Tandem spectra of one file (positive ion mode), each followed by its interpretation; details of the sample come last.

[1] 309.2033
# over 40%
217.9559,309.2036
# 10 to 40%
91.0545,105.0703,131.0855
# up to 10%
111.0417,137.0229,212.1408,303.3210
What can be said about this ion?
Best ion formula, uncertain: C16H30NaO4+. A better scan would help confirm this. It comes off at 359 s.

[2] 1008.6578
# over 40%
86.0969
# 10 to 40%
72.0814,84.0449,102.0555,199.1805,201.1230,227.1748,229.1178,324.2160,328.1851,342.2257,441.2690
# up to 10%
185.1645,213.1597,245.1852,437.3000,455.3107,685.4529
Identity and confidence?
Ion C51H90N7O13+, likely [M+H]+ of C51H89N7O13; structure open. Likely class: Peptidomimetics. It comes off at 367 s.
Peak formulas, by exact mass: m/z 342.2257 C14H28N7O3+ | m/z 324.2160 C16H28N4O3+• | m/z 229.1178 C10H17N2O4+ | m/z 213.1597 C11H21N2O2+ | m/z 201.1230 C9H17N2O3+ | m/z 199.1805 C11H23N2O+ | m/z 185.1645 C10H21N2O+ | m/z 102.0555 C4H8NO2+ | m/z 86.0969 C5H12N+ | m/z 84.0449 C4H6NO+ | m/z 72.0814 C4H10N+
Ranked candidates for C51H89N7O13 [M+H]+: Surfactin A, CC(C)CCCCCCCC1CC(=O)NC(CCC(=O)O)C(=O)NC(CC(C)C)C(=O)NC(CC(C)C)C(=O)NC(C(C)C)C(=O)NC(CC(=O)O)C(=O)NC(CC(C)C)C(=O)NC(CC(C)C)C(=O)O1: 30% | CCC(C)CCCCCCC1CC(=O)NC(CCC(=O)O)C(=O)NC(CC(C)C)C(=O)NC(CC(C)C)C(=O)NC(C(C)C)C(=O)NC(CC(=O)O)C(=O)NC(CC(C)C)C(=O)NC(C(C)CC)C(=O)O1: 16% | CCC(C)CCCCCCC1CC(=O)NC(CCC(=O)O)C(=O)NC(CC(C)C)C(=O)NC(CC(C)C)C(=O)NC(C(C)C)C(=O)NC(CC(=O)O)C(=O)NC(CC(C)C)C(=O)NC(CC(C)C)C(=O)O1: 16% | CCC(C)C1NC(=O)C(CC(C)C)NC(=O)C(CC(=O)O)NC(=O)C(C(C)C)NC(=O)C(CC(C)C)NC(=O)C(CC(C)C)NC(=O)C(CCC(=O)O)NC(=O)CC(CCCCCCCC(C)C)OC1=O: 13% | not listed: 25%

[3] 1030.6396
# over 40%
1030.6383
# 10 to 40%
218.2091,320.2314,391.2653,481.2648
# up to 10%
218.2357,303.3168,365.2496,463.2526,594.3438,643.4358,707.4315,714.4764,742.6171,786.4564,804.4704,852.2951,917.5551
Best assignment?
Ion C51H89N7NaO13+, likely [M+Na]+ of C51H89N7O13; structure open. A better scan would help confirm this. It comes off at 367 s.
Peak formulas, by exact mass: m/z 1030.6383 C51H89N7NaO13+ (precursor) | m/z 786.4564 C42H64N3O11+ | m/z 391.2653 C14H36N6NaO5+ | m/z 320.2314 C16H31N3NaO2+ | m/z 218.2091 C8H24N7+
Ranked candidates for C51H89N7O13 [M+Na]+: CCC(C)C1NC(=O)C(CC(C)C)NC(=O)C(CC(=O)O)NC(=O)C(C(C)C)NC(=O)C(CC(C)C)NC(=O)C(CC(C)C)NC(=O)C(CCC(=O)O)NC(=O)CC(CCCCCCCC(C)C)OC1=O: 13% | Surfactin A, CC(C)CCCCCCCC1CC(=O)NC(CCC(=O)O)C(=O)NC(CC(C)C)C(=O)NC(CC(C)C)C(=O)NC(C(C)C)C(=O)NC(CC(=O)O)C(=O)NC(CC(C)C)C(=O)NC(CC(C)C)C(=O)O1: 10% | Gageostatin C, CCC(C)CC(C)CCCC=CC(=O)NC(CCC(=O)O)C(=O)NC(CC(C)C)C(=O)NC(CC(C)C)C(=O)NC(C(=O)NC(CC(=O)O)C(=O)NC(CC(C)C)C(=O)NC(CC(C)C)C(=O)O)C(C)C: 8% | CCC(C)CCCCCCC1CC(=O)NC(CCC(=O)O)C(=O)NC(CC(C)C)C(=O)NC(CC(C)C)C(=O)NC(C(C)C)C(=O)NC(CC(=O)O)C(=O)NC(CC(C)C)C(=O)NC(CC(C)C)C(=O)O1: 8% | CCC(C)CCCCCCC1CC(=O)NC(CCC(=O)O)C(=O)NC(CC(C)C)C(=O)NC(CC(C)C)C(=O)NC(C(C)C)C(=O)NC(CC(=O)O)C(=O)NC(CC(C)C)C(=O)NC(C(C)CC)C(=O)O1: 4% | not listed: 57%

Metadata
The study covers: Botrytis cinerea, Bacillus subtilis
Instrument: Q Exactive HF
Method: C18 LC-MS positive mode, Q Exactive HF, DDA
Study: Botrytis-Bacillus - Interaction
